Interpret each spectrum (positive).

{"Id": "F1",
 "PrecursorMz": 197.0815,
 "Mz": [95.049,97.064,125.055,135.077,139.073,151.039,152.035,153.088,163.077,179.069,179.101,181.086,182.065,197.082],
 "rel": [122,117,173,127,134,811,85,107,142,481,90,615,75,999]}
Ion formula probably C10H13O4+. RT 1.8 min.

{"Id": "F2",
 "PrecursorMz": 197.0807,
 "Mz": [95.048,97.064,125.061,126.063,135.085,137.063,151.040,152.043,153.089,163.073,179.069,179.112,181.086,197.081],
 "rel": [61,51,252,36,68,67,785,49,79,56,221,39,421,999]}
Likely formula C10H12O4 ([M+H]+, ion C10H13O4+). A better scan would help confirm this. RT 1.8 min.
Peaks:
  197.081: C10H13O4+ (precursor)
  179.069: C10H11O3+
  151.040: C8H7O3+
  95.048: C6H7O+

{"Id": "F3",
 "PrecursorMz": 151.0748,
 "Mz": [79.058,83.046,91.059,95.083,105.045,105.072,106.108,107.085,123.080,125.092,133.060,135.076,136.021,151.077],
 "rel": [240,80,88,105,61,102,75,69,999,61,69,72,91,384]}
Likely formula C9H10O2 ([M+H]+, ion C9H11O2+). A better scan would help confirm this. RT 1.8 min.
Peaks:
  123.080: C8H11O+
  107.085: C8H11+

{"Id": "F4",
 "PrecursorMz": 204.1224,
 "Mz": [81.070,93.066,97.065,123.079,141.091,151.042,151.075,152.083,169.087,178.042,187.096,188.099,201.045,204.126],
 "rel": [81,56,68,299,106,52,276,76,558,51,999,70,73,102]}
Likely formula C9H14O4 ([M+NH4]+, ion C9H18NO4+). A better scan would help confirm this. RT 1.8 min.
Candidates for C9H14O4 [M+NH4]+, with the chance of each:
  5-(2-Methylpropyl)tetrahydro-2-oxo-3-furancarboxylic acid, CC(C)CC1CC(C(=O)O)C(=O)O1 0.11
  5-Butyltetrahydro-2-oxo-3-furancarboxylic acid, CCCCC1CC(C(=O)O)C(=O)O1 0.04
  3-(Carboxymethyl)-2,2-dimethylcyclobutanecarboxylic acid, CC1(C)C(CC(=O)O)CC1C(=O)O 0.03
  4-butyl-5-oxooxolane-2-carboxylic acid, CCCCC1CC(C(=O)O)OC1=O 0.03
  something else 0.79
Peaks:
  187.096: C9H15O4+
  151.075: C9H11O2+
  141.091: C8H13O2+
  97.065: C6H9O+
  81.070: C6H9+

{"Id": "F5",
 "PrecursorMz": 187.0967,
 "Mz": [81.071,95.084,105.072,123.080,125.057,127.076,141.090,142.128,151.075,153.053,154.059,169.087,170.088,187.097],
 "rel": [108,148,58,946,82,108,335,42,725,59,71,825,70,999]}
Likely formula C9H14O4 ([M+H]+, ion C9H15O4+). A better scan would help confirm this. RT 1.9 min.
Peaks:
  187.097: C9H15O4+ (precursor)
  151.075: C9H11O2+
  141.090: C8H13O2+
  127.076: C7H11O2+
  123.080: C8H11O+
  95.084: C7H11+
  81.071: C6H9+

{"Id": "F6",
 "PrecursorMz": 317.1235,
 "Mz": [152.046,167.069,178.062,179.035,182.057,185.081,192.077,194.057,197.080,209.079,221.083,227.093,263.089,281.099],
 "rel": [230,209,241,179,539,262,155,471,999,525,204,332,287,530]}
Ion formula probably C14H21O8+. RT 1.9 min.
Peaks:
  197.080: C10H13O4+
  194.057: C10H10O4+•
  192.077: C11H12O3+•
  185.081: C9H13O4+
  182.057: C9H10O4+•
  178.062: C10H10O3+•
  152.046: C8H8O3+•

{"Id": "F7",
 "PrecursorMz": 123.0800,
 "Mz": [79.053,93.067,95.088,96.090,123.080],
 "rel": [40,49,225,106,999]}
Ion formula C8H11O+; adduct and structure open. A better scan would help confirm this. RT 1.9 min.

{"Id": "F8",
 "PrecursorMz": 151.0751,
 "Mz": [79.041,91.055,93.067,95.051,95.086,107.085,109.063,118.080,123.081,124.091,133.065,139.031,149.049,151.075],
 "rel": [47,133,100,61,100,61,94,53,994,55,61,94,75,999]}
Ion formula C9H11O2+; adduct and structure open. A better scan would help confirm this. RT 1.9 min.
Candidates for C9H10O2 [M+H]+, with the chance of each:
  3-methyl-5,6-dihydro-4H-1-benzofuran-2-one, CC1=C2CCCC=C2OC1=O 0.11
  something else 0.89
Peaks:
  151.075: C9H11O2+ (precursor)
  133.065: C9H9O+
  123.081: C8H11O+
  107.085: C8H11+
  95.086: C7H11+
  91.055: C7H7+

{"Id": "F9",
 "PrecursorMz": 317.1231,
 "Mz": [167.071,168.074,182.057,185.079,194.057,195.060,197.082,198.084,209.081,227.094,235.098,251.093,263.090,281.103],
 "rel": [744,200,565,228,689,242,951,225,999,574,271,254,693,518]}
Ion formula C14H21O8+; adduct and structure open. A better scan would help confirm this. RT 1.9 min.

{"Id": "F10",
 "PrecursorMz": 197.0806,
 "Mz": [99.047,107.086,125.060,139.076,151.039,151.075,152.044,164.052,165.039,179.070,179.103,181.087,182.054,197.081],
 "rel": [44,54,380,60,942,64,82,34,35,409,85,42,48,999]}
Likely formula C10H12O4 ([M+H]+, ion C10H13O4+). A better scan would help confirm this. RT 1.9 min.
Candidates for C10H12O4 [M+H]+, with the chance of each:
  beta-Hydroxypropiovanillone, COc1cc(C(=O)CCO)ccc1O 0.31
  Ethyl vanillate, CCOC(=O)c1ccc(O)c(OC)c1 0.07
  2,4'-dihydroxy-3'-methoxypropiophenone, COc1cc(C(=O)C(C)O)ccc1O 0.03
  something else 0.59
Peaks:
  197.081: C10H13O4+ (precursor)
  179.070: C10H11O3+
  151.075: C9H11O2+
  151.039: C8H7O3+
  139.076: C8H11O2+
  125.060: C7H9O2+
  107.086: C8H11+

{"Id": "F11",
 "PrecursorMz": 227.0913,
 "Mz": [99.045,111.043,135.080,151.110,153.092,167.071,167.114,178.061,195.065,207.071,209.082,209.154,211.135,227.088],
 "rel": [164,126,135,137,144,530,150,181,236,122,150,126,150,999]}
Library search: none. No formula scored well. Neutral losses: H2O to 209.082, CH4O to 195.065, C2H4O2 to 167.071. Fragments with one fitting formula: 135.080 C9H11O+. RT 1.9 min.

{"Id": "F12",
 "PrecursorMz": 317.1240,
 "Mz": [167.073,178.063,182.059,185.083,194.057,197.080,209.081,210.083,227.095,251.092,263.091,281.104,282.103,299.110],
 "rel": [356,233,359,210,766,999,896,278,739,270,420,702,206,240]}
Ion formula C14H21O8+; adduct and structure open. A better scan would help confirm this. RT 1.9 min.

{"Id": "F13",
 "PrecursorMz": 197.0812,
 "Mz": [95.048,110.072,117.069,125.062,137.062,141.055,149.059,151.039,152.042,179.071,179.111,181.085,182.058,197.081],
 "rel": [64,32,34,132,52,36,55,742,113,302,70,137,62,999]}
Likely formula C10H12O4 ([M+H]+, ion C10H13O4+). A better scan would help confirm this. RT 1.9 min.
Candidates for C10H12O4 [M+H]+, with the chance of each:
  beta-Hydroxypropiovanillone, COc1cc(C(=O)CCO)ccc1O 0.31
  Ethyl vanillate, CCOC(=O)c1ccc(O)c(OC)c1 0.07
  2,4'-dihydroxy-3'-methoxypropiophenone, COc1cc(C(=O)C(C)O)ccc1O 0.03
  something else 0.59
Peaks:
  197.081: C10H13O4+ (precursor)
  151.039: C8H7O3+
  149.059: C9H9O2+
  141.055: C7H9O3+
  117.069: C9H9+

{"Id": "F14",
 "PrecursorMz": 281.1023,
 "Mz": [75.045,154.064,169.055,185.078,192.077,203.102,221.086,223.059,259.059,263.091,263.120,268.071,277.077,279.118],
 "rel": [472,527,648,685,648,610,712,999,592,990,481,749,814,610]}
Ion formula probably C14H17O6+. Much of the strong signal is not assigned to this ion. RT 1.9 min.

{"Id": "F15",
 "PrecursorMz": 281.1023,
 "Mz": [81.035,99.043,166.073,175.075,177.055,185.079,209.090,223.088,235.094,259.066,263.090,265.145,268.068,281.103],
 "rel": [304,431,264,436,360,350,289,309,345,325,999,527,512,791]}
Ion formula probably C14H17O6+. RT 1.9 min.

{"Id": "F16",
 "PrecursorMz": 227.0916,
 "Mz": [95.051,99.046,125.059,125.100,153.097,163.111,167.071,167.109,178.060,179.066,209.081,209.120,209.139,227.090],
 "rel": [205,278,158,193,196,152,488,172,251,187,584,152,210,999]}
Ion formula C11H15O5+; adduct and structure open. RT 1.9 min.

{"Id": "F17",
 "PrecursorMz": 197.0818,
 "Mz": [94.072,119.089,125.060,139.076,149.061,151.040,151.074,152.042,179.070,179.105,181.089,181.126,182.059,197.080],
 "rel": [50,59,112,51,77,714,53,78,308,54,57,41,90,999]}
Ion formula probably C10H13O4+. A better scan would help confirm this. RT 1.9 min.

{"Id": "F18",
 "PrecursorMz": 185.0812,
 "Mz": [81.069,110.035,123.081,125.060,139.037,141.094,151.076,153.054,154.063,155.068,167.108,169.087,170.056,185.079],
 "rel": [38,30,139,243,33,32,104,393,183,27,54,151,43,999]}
Likely formula C9H12O4 ([M+H]+, ion C9H13O4+). A better scan would help confirm this. RT 1.9 min.
Candidates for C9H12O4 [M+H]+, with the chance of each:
  3,4,5-Trimethoxyphenol, COc1cc(O)cc(OC)c1OC 0.09
  2,4,5-trimethoxyphenol, COc1cc(OC)c(OC)cc1O 0.03
  something else 0.88
Peaks:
  185.079: C9H13O4+ (precursor)
  154.063: C8H10O3+•
  153.054: C8H9O3+
  125.060: C7H9O2+
  123.081: C8H11O+
  81.069: C6H9+

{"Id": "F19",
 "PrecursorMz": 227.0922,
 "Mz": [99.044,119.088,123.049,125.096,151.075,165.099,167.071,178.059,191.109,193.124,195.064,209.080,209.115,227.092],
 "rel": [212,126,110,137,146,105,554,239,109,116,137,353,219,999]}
Ion formula C11H15O5+; adduct and structure open. A better scan would help confirm this. RT 1.9 min.

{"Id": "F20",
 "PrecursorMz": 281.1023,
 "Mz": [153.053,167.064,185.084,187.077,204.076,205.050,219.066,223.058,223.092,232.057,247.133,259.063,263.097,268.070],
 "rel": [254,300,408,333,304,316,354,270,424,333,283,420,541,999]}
Ion formula probably C14H17O6+. A better scan would help confirm this. Much of the strong signal is not assigned to this ion. RT 1.9 min.

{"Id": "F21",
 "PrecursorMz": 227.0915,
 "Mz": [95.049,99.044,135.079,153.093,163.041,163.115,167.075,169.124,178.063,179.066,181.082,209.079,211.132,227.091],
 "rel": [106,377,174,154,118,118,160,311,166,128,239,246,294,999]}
Ion formula C11H15O5+; adduct and structure open. RT 1.9 min.

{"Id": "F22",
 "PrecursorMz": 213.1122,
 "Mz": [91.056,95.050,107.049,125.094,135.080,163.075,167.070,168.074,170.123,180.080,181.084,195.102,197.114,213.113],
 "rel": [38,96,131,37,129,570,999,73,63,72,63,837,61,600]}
[M+H]+ of C11H16O4; best candidate, uncertain: 4-(3-hydroxypropyl)-2,6-dimethoxyphenol, COc1cc(CCCO)cc(OC)c1O. Likely class: Phenols. RT 2.0 min.
Candidates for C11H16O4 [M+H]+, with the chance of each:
  4-(3-hydroxypropyl)-2,6-dimethoxyphenol, COc1cc(CCCO)cc(OC)c1O 0.65
  something else 0.35
Peaks:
  213.113: C11H17O4+ (precursor)
  195.102: C11H15O3+
  167.070: C9H11O3+
  163.075: C10H11O2+
  135.080: C9H11O+
  107.049: C7H7O+
  95.050: C6H7O+

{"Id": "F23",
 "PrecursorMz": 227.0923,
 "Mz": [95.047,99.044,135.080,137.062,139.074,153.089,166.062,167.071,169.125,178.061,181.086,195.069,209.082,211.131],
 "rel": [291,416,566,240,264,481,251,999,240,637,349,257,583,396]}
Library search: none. No formula scored well. Neutral losses: H2O to 209.082, CH2O2 to 181.086, C2H4O2 to 167.071. Fragments with one fitting formula: 167.071 C9H11O3+, 135.080 C9H11O+, 99.044 C5H7O2+. RT 2.0 min.

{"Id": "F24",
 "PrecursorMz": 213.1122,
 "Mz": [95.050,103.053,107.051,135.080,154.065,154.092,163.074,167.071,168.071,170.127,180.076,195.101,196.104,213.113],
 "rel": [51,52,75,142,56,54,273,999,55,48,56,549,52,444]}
Ion formula C11H17O4+; adduct and structure open. A better scan would help confirm this. RT 2.0 min.

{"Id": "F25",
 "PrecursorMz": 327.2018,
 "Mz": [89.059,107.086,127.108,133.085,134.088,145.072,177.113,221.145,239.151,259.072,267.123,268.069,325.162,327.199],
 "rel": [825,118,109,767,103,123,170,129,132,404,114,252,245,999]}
[M+H]+ of C14H30O8; best candidate, uncertain: heptaethylene glycol, OCCOCCOCCOCCOCCOCCOCCO. RT 2.0 min.

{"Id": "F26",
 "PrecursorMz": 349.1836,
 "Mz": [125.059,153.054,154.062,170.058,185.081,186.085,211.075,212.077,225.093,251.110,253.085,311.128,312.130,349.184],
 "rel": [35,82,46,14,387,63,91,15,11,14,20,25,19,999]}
[M+Na]+ of C14H30O8; best candidate, uncertain: heptaethylene glycol, OCCOCCOCCOCCOCCOCCOCCO. This ion alone may not settle the call. RT 2.0 min.
Peaks:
  349.184: C14H30NaO8+ (precursor)
  185.081: C9H13O4+
  154.062: C8H10O3+•
  153.054: C8H9O3+
  125.059: C7H9O2+

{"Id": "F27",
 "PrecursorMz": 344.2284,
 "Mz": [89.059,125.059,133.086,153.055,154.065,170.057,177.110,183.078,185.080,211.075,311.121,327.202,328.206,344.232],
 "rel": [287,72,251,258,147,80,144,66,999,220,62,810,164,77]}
Likely heptaethylene glycol, OCCOCCOCCOCCOCCOCCOCCO (C14H30O8, [M+NH4]+). RT 2.0 min.
Candidates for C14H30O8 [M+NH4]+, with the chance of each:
  heptaethylene glycol, OCCOCCOCCOCCOCCOCCOCCO 0.87
  something else 0.13
Peaks:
  327.202: C14H31O8+
  185.080: C9H13O4+
  153.055: C8H9O3+
  133.086: C6H13O3+
  125.059: C7H9O2+
  89.059: C4H9O2+

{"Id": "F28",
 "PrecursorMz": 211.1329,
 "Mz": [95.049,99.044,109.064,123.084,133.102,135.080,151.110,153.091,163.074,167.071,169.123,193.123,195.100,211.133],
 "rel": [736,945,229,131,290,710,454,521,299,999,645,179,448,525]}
Likely formula C12H18O3 ([M+H]+, ion C12H19O3+). RT 2.0 min.
Peaks:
  211.133: C12H19O3+ (precursor)
  195.100: C11H15O3+
  193.123: C12H17O2+
  169.123: C10H17O2+
  153.091: C9H13O2+
  135.080: C9H11O+
  133.102: C10H13+
  109.064: C7H9O+
  99.044: C5H7O2+
  95.049: C6H7O+

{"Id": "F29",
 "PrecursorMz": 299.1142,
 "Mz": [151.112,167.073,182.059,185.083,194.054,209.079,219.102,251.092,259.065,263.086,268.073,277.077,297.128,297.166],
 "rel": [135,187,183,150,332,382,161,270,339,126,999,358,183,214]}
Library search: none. No formula scored well. Fragments with one fitting formula: 151.112 C10H15O+. RT 2.0 min.
